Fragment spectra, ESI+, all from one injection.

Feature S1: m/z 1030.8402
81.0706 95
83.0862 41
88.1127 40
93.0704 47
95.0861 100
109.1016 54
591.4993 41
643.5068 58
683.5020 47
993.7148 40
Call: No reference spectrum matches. No formula scored well. Small ions: 109.1016 C8H13+, 95.0861 C7H11+, 93.0704 C7H9+, 88.1127 C5H14N+, 83.0862 C6H11+, 81.0706 C6H9+. tR 905 s.

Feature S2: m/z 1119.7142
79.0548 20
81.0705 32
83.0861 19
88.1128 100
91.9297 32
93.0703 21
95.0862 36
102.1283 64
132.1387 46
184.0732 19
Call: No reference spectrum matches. No formula scored well. Small ions: 132.1387 C7H18NO+, 102.1283 C6H16N+, 95.0862 C7H11+, 93.0703 C7H9+, 88.1128 C5H14N+, 83.0861 C6H11+, 81.0705 C6H9+, 79.0548 C6H7+. tR 906 s.

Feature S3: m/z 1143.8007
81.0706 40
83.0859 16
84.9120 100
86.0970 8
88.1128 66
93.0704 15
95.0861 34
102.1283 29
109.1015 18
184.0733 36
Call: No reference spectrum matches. No formula scored well. Small ions: 109.1015 C8H13+, 102.1283 C6H16N+, 95.0861 C7H11+, 93.0704 C7H9+, 88.1128 C5H14N+, 86.0970 C5H12N+, 83.0859 C6H11+, 81.0706 C6H9+. tR 917 s.

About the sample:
Source: Homo sapiens
MS platform: Q-Exactive
Preparation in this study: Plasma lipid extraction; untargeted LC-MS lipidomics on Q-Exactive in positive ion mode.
Method: positive mode LC-MS, Q-Exactive
Material: plasma
Clinical group: normal control
Project: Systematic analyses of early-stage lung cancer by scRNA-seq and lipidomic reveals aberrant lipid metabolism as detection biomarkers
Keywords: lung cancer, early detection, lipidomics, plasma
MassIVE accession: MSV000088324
